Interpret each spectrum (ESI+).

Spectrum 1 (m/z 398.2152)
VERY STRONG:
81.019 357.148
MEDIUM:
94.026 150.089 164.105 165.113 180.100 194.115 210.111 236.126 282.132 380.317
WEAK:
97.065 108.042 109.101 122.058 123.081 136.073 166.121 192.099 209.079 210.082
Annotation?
Tentative composition C18H33NNaO7+. This ion alone may not settle the call. Much of the strong signal is not assigned to this ion. Elutes at 613 s.

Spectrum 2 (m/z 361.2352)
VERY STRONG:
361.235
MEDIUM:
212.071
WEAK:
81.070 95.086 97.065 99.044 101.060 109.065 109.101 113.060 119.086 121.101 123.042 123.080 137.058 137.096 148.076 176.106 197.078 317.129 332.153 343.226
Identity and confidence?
Tentative composition C20H34NaO4+. This scan alone may not settle the call. Elutes at 613 s.

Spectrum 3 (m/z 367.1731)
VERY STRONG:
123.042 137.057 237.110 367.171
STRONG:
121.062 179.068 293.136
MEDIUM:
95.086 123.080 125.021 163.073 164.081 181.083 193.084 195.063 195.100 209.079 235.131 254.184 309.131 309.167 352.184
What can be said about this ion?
Tentative composition C17H28NaO7+. Elutes at 615 s.
Peak assignments: 95.086: C7H11+; 121.062: C6H10NaO+; 123.042: C5H8NaO2+; 125.021: C4H6NaO3+; 137.057: C6H10NaO2+; 163.073: C8H12NaO2+; 179.068: C8H12NaO3+ (C9H16O4 lost); 181.083: C8H14NaO3+ (C9H14O4 lost); 193.084: C9H14NaO3+ (C8H14O4 lost); 195.063: C8H12NaO4+ (C9H16O3 lost); 195.100: C9H16NaO3+ (C8H12O4 lost); 209.079: C9H14NaO4+ (C8H14O3 lost); 235.131: C12H20NaO3+ (C5H8O4 lost); 237.110: C11H18NaO4+ (C6H10O3 lost); 293.136: C14H22NaO5+ (C3H6O2 lost); 309.131: C14H22NaO6+ (C3H6O lost); 309.167: C15H26NaO5+ (C2H2O2 lost); 367.171: C17H28NaO7+ precursor

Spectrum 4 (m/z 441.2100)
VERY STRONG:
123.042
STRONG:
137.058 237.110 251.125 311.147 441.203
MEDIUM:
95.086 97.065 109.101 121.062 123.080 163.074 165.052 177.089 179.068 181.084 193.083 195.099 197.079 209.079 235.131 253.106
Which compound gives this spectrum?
C20H34NaO9+; most likely C20H34O9 as [M+Na]+. No structure assigned. Elutes at 616 s.
Peak assignments: 95.086: C7H11+; 97.065: C6H9O+; 109.101: C8H13+; 121.062: C6H10NaO+; 123.042: C5H8NaO2+; 137.058: C6H10NaO2+; 163.074: C8H12NaO2+; 165.052: C7H10NaO3+; 177.089: C9H14NaO2+; 179.068: C8H12NaO3+; 181.084: C8H14NaO3+; 193.083: C9H14NaO3+; 195.099: C9H16NaO3+; 197.079: C8H14NaO4+; 209.079: C9H14NaO4+; 235.131: C12H20NaO3+; 237.110: C11H18NaO4+; 251.125: C12H20NaO4+ (C8H14O5 lost); 311.147: C14H24NaO6+ (C6H10O3 lost)

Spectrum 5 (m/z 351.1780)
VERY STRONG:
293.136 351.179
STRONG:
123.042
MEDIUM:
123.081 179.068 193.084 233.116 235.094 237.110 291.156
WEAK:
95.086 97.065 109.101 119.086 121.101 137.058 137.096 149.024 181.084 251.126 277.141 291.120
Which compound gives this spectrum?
C17H28NaO6+; most likely C17H28O6 as [M+Na]+. No structure assigned. Elutes at 617 s.
Peak assignments: 95.086: C7H11+; 97.065: C6H9O+; 119.086: C9H11+; 121.101: C9H13+; 123.042: C5H8NaO2+; 137.058: C6H10NaO2+; 149.024: C8H5O3+; 179.068: C8H12NaO3+ (C9H16O3 lost); 193.084: C9H14NaO3+ (C8H14O3 lost); 233.116: C12H18NaO3+ (C5H10O3 lost); 235.094: C11H16NaO4+ (C6H12O2 lost); 237.110: C11H18NaO4+ (C6H10O2 lost); 251.126: C12H20NaO4+ (C5H8O2 lost); 277.141: C14H22NaO4+ (C3H6O2 lost); 291.120: C14H20NaO5+ (C3H8O lost); 291.156: C15H24NaO4+ (C2H4O2 lost); 293.136: C14H22NaO5+ (C3H6O lost); 351.179: C17H28NaO6+ precursor

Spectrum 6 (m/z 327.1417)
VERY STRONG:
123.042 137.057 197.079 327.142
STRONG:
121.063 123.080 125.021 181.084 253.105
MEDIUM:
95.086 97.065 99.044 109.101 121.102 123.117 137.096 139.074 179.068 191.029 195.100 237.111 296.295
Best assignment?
Tentative composition C14H24NaO7+. Elutes at 617 s.
Peak assignments: 95.086: C7H11+; 97.065: C6H9O+; 99.044: C5H7O2+; 109.101: C8H13+; 121.063: C6H10NaO+; 121.102: C9H13+; 123.042: C5H8NaO2+; 123.117: C9H15+; 125.021: C4H6NaO3+; 137.057: C6H10NaO2+ (C8H14O5 lost); 137.096: C9H13O+ (C5H11NaO6 lost); 139.074: C6H12NaO2+ (C8H12O5 lost); 179.068: C8H12NaO3+ (C6H12O4 lost); 181.084: C8H14NaO3+ (C6H10O4 lost); 195.100: C9H16NaO3+ (C5H8O4 lost); 197.079: C8H14NaO4+ (C6H10O3 lost); 237.111: C11H18NaO4+ (C3H6O3 lost); 253.105: C11H18NaO5+ (C3H6O2 lost); 327.142: C14H24NaO7+ precursor

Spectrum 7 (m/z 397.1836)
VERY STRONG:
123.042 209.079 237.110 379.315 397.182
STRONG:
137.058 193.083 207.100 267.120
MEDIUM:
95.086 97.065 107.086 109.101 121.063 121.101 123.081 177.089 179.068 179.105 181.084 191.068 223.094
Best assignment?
C18H30NaO8+; most likely C18H30O8 as [M+Na]+. No structure assigned. Elutes at 618 s.
Peak assignments: 95.086: C7H11+; 97.065: C6H9O+; 107.086: C8H11+; 109.101: C8H13+; 121.063: C6H10NaO+; 121.101: C9H13+; 123.042: C5H8NaO2+; 137.058: C6H10NaO2+; 177.089: C9H14NaO2+; 179.068: C8H12NaO3+; 179.105: C9H16NaO2+; 181.084: C8H14NaO3+; 191.068: C9H12NaO3+; 193.083: C9H14NaO3+; 207.100: C10H16NaO3+ (C8H14O5 lost); 209.079: C9H14NaO4+ (C9H16O4 lost); 223.094: C10H16NaO4+ (C8H14O4 lost); 237.110: C11H18NaO4+ (C7H12O4 lost); 397.182: C18H30NaO8+ precursor

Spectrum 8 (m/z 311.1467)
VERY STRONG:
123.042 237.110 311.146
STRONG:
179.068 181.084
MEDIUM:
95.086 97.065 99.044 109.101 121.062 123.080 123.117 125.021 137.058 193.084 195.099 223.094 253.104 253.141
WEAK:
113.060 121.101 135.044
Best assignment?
C14H24NaO6+; most likely C14H24O6 as [M+Na]+. No structure assigned. Elutes at 621 s.
Peak assignments: 95.086: C7H11+; 97.065: C6H9O+; 99.044: C5H7O2+; 109.101: C8H13+; 113.060: C6H9O2+ (C8H15NaO4 lost); 121.062: C6H10NaO+ (C8H14O5 lost); 121.101: C9H13+ (C5H11NaO6 lost); 123.042: C5H8NaO2+ (C9H16O4 lost); 123.117: C9H15+ (C5H9NaO6 lost); 125.021: C4H6NaO3+ (C10H18O3 lost); 135.044: C8H7O2+ (C6H17NaO4 lost); 137.058: C6H10NaO2+ (C8H14O4 lost); 179.068: C8H12NaO3+ (C6H12O3 lost); 181.084: C8H14NaO3+ (C6H10O3 lost); 193.084: C9H14NaO3+ (C5H10O3 lost); 195.099: C9H16NaO3+ (C5H8O3 lost); 223.094: C10H16NaO4+ (C4H8O2 lost); 237.110: C11H18NaO4+ (C3H6O2 lost); 253.104: C11H18NaO5+ (C3H6O lost); 253.141: C12H22NaO4+ (C2H2O2 lost); 311.146: C14H24NaO6+ precursor

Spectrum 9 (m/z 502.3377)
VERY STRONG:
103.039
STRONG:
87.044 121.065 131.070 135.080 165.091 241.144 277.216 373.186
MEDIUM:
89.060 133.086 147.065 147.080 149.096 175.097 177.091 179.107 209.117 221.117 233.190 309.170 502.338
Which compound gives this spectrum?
[M+NH4]+ of C26H44O8; best candidate, uncertain: CC(C)(C)CC(C)(C)c1ccc(OCCOCCOCCOCCOCCOCC(=O)O)cc1. Elutes at 624 s.
Candidates for C26H44O8 [M+NH4]+, with the chance of each: CC(C)(C)CC(C)(C)c1ccc(OCCOCCOCCOCCOCCOCC(=O)O)cc1, p=0.59; CCCCCCCCc1ccc(OCCOCCOCCOCCOCCOCC(=O)O)cc1, p=0.12; CCCCCC(C)(C)c1ccc(OCCOCCOCCOCCOCCOCC(=O)O)cc1, p=0.03; not listed, p=0.26
Peak assignments: 87.044: C4H7O2+; 89.060: C4H9O2+; 103.039: C4H7O3+; 121.065: C8H9O+; 131.070: C6H11O3+; 133.086: C6H13O3+; 135.080: C9H11O+; 147.065: C6H11O4+; 147.080: C10H11O+; 149.096: C10H13O+; 165.091: C10H13O2+; 175.097: C8H15O4+; 177.091: C11H13O2+; 179.107: C11H15O2+; 209.117: C12H17O3+; 221.117: C13H17O3+; 233.190: C16H25O+; 241.144: C13H21O4+; 277.216: C18H29O2+; 373.186: C18H29O8+ (C8H19N lost); 502.338: C26H48NO8+ precursor

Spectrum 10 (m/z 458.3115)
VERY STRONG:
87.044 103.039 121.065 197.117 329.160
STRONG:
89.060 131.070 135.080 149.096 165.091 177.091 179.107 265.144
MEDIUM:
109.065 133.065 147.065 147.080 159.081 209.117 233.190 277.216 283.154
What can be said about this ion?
C24H44NO7+; most likely C24H40O7 as [M+NH4]+. No structure assigned. Elutes at 624 s.
Candidates for C24H40O7 [M+NH4]+, with the chance of each: CC(C)(C)CC(C)(C)c1ccc(OCCOCCOCCOCCOCC(=O)O)cc1 (in silico), p=0.12; CCCCCC(C)(C)c1ccc(OCCOCCOCCOCCOCC(=O)O)cc1, p=0.10; not listed, p=0.78
Peak assignments: 87.044: C4H7O2+; 103.039: C4H7O3+; 109.065: C7H9O+; 121.065: C8H9O+; 131.070: C6H11O3+; 133.065: C9H9O+; 135.080: C9H11O+; 147.065: C6H11O4+; 147.080: C10H11O+; 149.096: C10H13O+; 159.081: C11H11O+; 165.091: C10H13O2+; 177.091: C11H13O2+; 179.107: C11H15O2+; 197.117: C11H17O3+; 209.117: C12H17O3+; 233.190: C16H25O+; 277.216: C18H29O2+ (C6H15NO5 lost); 283.154: C15H23O5+ (C9H21NO2 lost); 329.160: C16H25O7+ (C8H19N lost)

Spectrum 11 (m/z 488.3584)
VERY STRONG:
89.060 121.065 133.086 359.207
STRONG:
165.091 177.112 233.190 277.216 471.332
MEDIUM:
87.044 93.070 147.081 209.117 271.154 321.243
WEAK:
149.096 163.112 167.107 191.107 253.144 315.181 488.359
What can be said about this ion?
[M+NH4]+ of C26H46O7, probably CC(C)(C)CC(C)(C)c1ccc(OCCOCCOCCOCCOCCOCCO)cc1. Elutes at 625 s.
Candidates for C26H46O7 [M+NH4]+, with the chance of each: CC(C)(C)CC(C)(C)c1ccc(OCCOCCOCCOCCOCCOCCO)cc1, p=0.78; not listed, p=0.22
Peak assignments: 87.044: C4H7O2+; 93.070: C7H9+; 121.065: C8H9O+; 147.081: C10H11O+; 165.091: C10H13O2+; 209.117: C12H17O3+; 233.190: C16H25O+ (*CCOc1ccc(C(C)(C)CC(C)(C)C)cc1); 271.154: C14H23O5+; 315.181: C16H27O6+ (C10H23NO lost); 359.207: C18H31O7+ (*c1ccc(OCCOCCOCCOCCOCCOCCO)cc1); 471.332: C26H47O7+ (NH3 lost); 488.359: C26H50NO7+ precursor

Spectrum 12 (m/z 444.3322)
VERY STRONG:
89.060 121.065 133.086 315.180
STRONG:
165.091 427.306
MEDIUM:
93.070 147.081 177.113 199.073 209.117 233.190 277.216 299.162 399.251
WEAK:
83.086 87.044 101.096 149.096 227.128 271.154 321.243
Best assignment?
[M+NH4]+ of C24H42O6, probably CC(C)(C)CC(C)(C)c1ccc(OCCOCCOCCOCCOCCO)cc1. Elutes at 626 s.
Candidates for C24H42O6 [M+NH4]+, with the chance of each: CC(C)(C)CC(C)(C)c1ccc(OCCOCCOCCOCCOCCO)cc1, p=0.76; not listed, p=0.24
Peak assignments: 93.070: C7H9+; 121.065: C8H9O+; 147.081: C10H11O+; 165.091: C10H13O2+; 209.117: C12H17O3+; 227.128: C12H19O4+; 233.190: C16H25O+ (*CCOc1ccc(C(C)(C)CC(C)(C)C)cc1); 315.180: C16H27O6+ (*c1ccc(OCCOCCOCCOCCOCCO)cc1); 427.306: C24H43O6+ (NH3 lost)

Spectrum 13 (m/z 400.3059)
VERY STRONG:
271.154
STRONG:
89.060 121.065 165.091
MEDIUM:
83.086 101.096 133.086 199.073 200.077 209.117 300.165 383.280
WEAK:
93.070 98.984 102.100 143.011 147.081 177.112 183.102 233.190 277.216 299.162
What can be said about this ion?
[M+NH4]+ of C22H38O5; a weak lead is Triton X-45(n=4), CC(C)(C)CC(C)(C)c1ccc(OCCOCCOCCOCCO)cc1 or something close to it. Elutes at 627 s.
Candidates for C22H38O5 [M+NH4]+, with the chance of each: Triton X-45(n=4), CC(C)(C)CC(C)(C)c1ccc(OCCOCCOCCOCCO)cc1, p=0.35; not listed, p=0.65
Peak assignments: 83.086: C6H11+; 93.070: C7H9+; 101.096: C6H13O+; 121.065: C8H9O+; 147.081: C10H11O+; 165.091: C10H13O2+; 209.117: C12H17O3+ (C10H25NO2 lost); 271.154: C14H23O5+ (C8H19N lost); 383.280: C22H39O5+ (NH3 lost)

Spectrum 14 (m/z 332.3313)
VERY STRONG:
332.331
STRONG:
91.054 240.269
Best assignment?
[M]+ of C23H42N: Benzyl-dimethyl-tetradecylammonium, CCCCCCCCCCCCCC[N+](C)(C)Cc1ccccc1, or an isomer much like it. Likely class: Benzene and substituted derivatives. Elutes at 629 s.
Candidates for C23H42N [M]+, with the chance of each: Benzyl-dimethyl-tetradecylammonium, CCCCCCCCCCCCCC[N+](C)(C)Cc1ccccc1, p=0.97; not listed, p=0.03
Peak assignments: 91.054: C7H7+; 240.269: C16H34N+ (C7H8 lost); 332.331: C23H42N+ precursor

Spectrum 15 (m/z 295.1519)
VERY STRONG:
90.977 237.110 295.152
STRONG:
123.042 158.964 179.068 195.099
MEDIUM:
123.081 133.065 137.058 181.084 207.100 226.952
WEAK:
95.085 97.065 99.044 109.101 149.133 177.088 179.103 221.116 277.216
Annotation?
Tentative composition C14H24NaO5+. Elutes at 630 s.
Peak assignments: 109.101: C8H13+ (C6H11NaO5 lost); 123.042: C5H8NaO2+ (C9H16O3 lost); 133.065: C9H9O+ (C5H15NaO4 lost); 137.058: C6H10NaO2+ (C8H14O3 lost); 179.068: C8H12NaO3+ (C6H12O2 lost); 181.084: C8H14NaO3+ (C6H10O2 lost); 195.099: C9H16NaO3+ (C5H8O2 lost); 207.100: C10H16NaO3+ (C4H8O2 lost); 221.116: C11H18NaO3+ (C3H6O2 lost); 237.110: C11H18NaO4+ (C3H6O lost); 295.152: C14H24NaO5+ precursor

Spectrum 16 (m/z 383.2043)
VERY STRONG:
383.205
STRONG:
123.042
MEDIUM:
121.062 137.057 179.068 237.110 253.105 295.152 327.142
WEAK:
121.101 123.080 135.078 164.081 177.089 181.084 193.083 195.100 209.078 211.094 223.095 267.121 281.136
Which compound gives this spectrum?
C18H32NaO7+; most likely C18H32O7 as [M+Na]+. No structure assigned. Elutes at 633 s.
Peak assignments: 121.062: C6H10NaO+; 121.101: C9H13+; 123.042: C5H8NaO2+; 135.078: C7H12NaO+; 137.057: C6H10NaO2+; 177.089: C9H14NaO2+; 179.068: C8H12NaO3+; 181.084: C8H14NaO3+; 193.083: C9H14NaO3+ (C9H18O4 lost); 195.100: C9H16NaO3+ (C9H16O4 lost); 209.078: C9H14NaO4+ (C9H18O3 lost); 211.094: C9H16NaO4+ (C9H16O3 lost); 223.095: C10H16NaO4+ (C8H16O3 lost); 237.110: C11H18NaO4+ (C7H14O3 lost); 253.105: C11H18NaO5+ (C7H14O2 lost); 267.121: C12H20NaO5+ (C6H12O2 lost); 281.136: C13H22NaO5+ (C5H10O2 lost); 295.152: C14H24NaO5+ (C4H8O2 lost); 327.142: C14H24NaO7+ (C4H8 lost); 383.205: C18H32NaO7+ precursor

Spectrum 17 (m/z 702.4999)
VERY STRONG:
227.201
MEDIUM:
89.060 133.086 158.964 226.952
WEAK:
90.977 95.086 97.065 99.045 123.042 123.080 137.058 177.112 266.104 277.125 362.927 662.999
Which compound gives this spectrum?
[M+NH4]+ of C34H68O13; a weak lead is CCCCCCCCCCCC(=O)OCCOCCOCCOCCOCCOCCOCCOCCOCCOCCOCCO or something close to it. Likely class: Fatty Acyls. Elutes at 634 s.
Candidates for C34H68O13 [M+NH4]+, with the chance of each: CCCCCCCCCCCC(=O)OCCOCCOCCOCCOCCOCCOCCOCCOCCOCCOCCO, p=0.60; not listed, p=0.40
Peak assignments: 89.060: C4H9O2+; 133.086: C6H13O3+; 227.201: C14H27O2+

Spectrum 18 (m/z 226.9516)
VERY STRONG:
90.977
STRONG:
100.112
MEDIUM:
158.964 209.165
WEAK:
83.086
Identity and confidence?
Likely salt cluster ion: C3H3O6Na4+. Elutes at 635 s.

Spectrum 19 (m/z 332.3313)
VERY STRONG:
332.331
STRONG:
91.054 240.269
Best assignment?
[M]+ of C23H42N: Benzyl-dimethyl-tetradecylammonium, CCCCCCCCCCCCCC[N+](C)(C)Cc1ccccc1, or an isomer much like it. Likely class: Benzene and substituted derivatives. Elutes at 635 s.
Candidates for C23H42N [M]+, with the chance of each: Benzyl-dimethyl-tetradecylammonium, CCCCCCCCCCCCCC[N+](C)(C)Cc1ccccc1, p=0.97; not listed, p=0.03
Peak assignments: 91.054: C7H7+; 240.269: C16H34N+ (C7H8 lost); 332.331: C23H42N+ precursor

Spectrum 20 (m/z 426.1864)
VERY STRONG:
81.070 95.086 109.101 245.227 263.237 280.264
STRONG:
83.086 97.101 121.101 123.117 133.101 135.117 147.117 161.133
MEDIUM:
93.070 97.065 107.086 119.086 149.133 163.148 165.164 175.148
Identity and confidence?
Fragments with one fitting formula: 165.164 C12H21+, 163.148 C12H19+, 161.133 C12H17+, 149.133 C11H17+, 147.117 C11H15+, 135.117 C10H15+, 133.101 C10H13+, 123.117 C9H15+, 121.101 C9H13+, 119.086 C9H11+, 109.101 C8H13+, 107.086 C8H11+, 97.101 C7H13+, 97.065 C6H9O+, 95.086 C7H11+, 93.070 C7H9+, 83.086 C6H11+, 81.070 C6H9+. Elutes at 637 s.

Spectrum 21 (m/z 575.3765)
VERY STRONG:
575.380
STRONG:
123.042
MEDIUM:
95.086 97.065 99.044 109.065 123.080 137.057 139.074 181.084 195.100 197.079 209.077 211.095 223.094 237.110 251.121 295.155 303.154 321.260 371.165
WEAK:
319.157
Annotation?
Fragments with one fitting formula: 109.065 C7H9O+, 99.044 C5H7O2+, 97.065 C6H9O+, 95.086 C7H11+. Elutes at 638 s.

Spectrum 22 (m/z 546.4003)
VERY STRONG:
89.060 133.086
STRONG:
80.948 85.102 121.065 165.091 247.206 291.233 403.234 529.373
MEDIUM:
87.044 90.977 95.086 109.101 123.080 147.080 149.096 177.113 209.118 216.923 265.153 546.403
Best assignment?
[M+NH4]+ of C29H52O8; a weak lead is CCCCCCCCCc1ccc(OCCOCCOCCOCCOCCOCCOCCO)cc1 or something close to it. Elutes at 642 s.
Candidates for C29H52O8 [M+NH4]+, with the chance of each: CCCCCCCCCc1ccc(OCCOCCOCCOCCOCCOCCOCCO)cc1, p=0.21; CCCCCCC(C)(C)c1ccc(OCCOCCOCCOCCOCCOCCOCCO)cc1, p=0.18; not listed, p=0.61
Peak assignments: 85.102: C6H13+; 87.044: C4H7O2+; 95.086: C7H11+; 109.101: C8H13+; 121.065: C8H9O+; 147.080: C10H11O+; 149.096: C10H13O+; 165.091: C10H13O2+; 209.118: C12H17O3+; 247.206: C17H27O+; 291.233: C19H31O2+; 403.234: C20H35O8+ (C9H21N lost); 529.373: C29H53O8+ (NH3 lost); 546.403: C29H56NO8+ precursor

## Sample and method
Source given for the study: environmental samples
MS platform: Q Exactive
Study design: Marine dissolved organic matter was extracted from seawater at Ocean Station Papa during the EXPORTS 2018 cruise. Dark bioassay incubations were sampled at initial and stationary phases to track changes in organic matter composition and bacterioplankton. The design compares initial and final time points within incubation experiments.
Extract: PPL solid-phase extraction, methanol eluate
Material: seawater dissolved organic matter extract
Setting: dark incubation experiment
Project: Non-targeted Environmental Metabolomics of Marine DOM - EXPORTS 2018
